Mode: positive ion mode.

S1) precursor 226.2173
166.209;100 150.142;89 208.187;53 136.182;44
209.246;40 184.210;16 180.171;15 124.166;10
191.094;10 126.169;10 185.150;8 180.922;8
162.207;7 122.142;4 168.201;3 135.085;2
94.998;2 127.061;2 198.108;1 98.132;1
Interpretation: Ion formula probably C14H28NO+. A better scan would help confirm this. Much of the strong signal is not assigned to this ion. Eluted at 1628 s.

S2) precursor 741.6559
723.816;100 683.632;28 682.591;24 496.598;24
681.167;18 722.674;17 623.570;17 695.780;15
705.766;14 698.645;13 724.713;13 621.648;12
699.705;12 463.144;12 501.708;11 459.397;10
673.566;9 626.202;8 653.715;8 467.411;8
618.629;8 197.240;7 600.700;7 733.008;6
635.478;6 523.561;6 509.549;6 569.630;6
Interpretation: Ion formula probably C44H89N2O4S+. Another ion of the same compound would help confirm this. Eluted at 1631 s.

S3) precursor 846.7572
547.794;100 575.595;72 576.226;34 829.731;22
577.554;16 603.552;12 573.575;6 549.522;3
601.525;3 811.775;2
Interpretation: Ion formula probably C53H100NO6+. A better scan would help confirm this. Much of the strong signal is not assigned to this ion. Eluted at 1638 s.

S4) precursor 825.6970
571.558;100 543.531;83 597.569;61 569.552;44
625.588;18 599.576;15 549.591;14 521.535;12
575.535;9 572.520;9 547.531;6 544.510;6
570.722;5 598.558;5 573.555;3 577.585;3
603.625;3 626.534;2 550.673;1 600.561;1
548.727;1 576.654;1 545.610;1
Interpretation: The ion is C51H94NaO6+. A better scan would help confirm this. Eluted at 1638 s.

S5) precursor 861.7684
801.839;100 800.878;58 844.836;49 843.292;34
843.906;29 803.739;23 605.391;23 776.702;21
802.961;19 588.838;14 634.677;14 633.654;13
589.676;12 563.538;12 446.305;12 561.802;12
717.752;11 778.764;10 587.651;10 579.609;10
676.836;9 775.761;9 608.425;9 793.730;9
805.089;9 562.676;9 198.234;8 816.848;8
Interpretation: Ion formula probably C53H101N2O6+. Another ion of the same compound would help confirm this. Eluted at 1640 s.

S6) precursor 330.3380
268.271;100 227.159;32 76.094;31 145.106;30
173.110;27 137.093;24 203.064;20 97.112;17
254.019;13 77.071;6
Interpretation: Ion formula probably C20H44NO2+. Much of the strong signal is not assigned to this ion. Eluted at 1643 s.

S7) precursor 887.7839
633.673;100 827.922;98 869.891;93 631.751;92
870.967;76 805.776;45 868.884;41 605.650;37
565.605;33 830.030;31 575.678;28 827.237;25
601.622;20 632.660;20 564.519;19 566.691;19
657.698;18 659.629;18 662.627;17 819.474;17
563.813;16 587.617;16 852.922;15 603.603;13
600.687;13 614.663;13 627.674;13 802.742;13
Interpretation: The ion is C55H103N2O6+. Another ion of the same compound would help confirm this. Eluted at 1646 s.

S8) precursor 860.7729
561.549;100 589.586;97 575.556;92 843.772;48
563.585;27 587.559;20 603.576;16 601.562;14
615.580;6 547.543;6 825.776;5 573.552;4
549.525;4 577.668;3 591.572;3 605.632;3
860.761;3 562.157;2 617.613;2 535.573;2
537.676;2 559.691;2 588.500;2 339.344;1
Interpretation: The ion is C54H102NO6+. A better scan would help confirm this. Eluted at 1656 s.

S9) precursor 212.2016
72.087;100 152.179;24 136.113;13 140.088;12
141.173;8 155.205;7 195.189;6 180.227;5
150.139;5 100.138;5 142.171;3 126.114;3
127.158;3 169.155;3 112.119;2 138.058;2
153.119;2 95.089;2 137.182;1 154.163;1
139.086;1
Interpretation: Ion formula probably C13H26NO+. Much of the strong signal is not assigned to this ion. Eluted at 1656 s.

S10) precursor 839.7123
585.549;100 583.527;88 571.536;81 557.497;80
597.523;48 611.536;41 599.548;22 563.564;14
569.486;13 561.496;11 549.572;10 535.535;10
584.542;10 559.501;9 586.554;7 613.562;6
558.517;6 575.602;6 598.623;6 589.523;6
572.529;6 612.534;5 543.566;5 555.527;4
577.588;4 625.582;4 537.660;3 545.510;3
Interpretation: The ion is C52H96NaO6+. Another ion of the same compound would help confirm this. Eluted at 1657 s.

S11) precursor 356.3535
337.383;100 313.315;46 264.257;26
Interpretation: The ion is C22H46NO2+. Eluted at 1657 s.

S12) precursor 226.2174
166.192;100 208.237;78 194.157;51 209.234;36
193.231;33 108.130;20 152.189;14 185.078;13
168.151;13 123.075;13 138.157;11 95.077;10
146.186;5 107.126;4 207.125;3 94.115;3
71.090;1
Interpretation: Ion formula probably C14H28NO+. A better scan would help confirm this. Much of the strong signal is not assigned to this ion. Eluted at 1659 s.

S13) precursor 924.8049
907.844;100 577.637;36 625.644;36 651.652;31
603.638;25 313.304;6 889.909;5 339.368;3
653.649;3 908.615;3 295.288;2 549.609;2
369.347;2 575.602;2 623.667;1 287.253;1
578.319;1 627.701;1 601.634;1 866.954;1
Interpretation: The ion is C59H106NO6+. A better scan would help confirm this. Eluted at 1659 s.

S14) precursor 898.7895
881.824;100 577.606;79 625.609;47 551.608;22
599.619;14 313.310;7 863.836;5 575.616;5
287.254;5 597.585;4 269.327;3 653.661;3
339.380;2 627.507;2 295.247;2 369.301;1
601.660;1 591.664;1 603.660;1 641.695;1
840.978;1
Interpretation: Ion formula probably C57H104NO6+. Much of the strong signal is not assigned to this ion. Eluted at 1661 s.

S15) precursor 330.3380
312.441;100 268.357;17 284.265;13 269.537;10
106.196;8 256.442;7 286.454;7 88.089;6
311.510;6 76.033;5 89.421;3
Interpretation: The ion is C20H44NO2+. Much of the strong signal is not assigned to this ion. Eluted at 1662 s.

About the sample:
Source: Homo sapiens
Acquired on: LTQ Orbitrap Velos
Study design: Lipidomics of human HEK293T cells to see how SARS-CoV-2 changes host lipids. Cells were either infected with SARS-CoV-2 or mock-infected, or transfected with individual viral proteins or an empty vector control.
This injection: strain: HEK293T; time: 48 h; material: cells; treatment: empty vector control (PLVX)
Project: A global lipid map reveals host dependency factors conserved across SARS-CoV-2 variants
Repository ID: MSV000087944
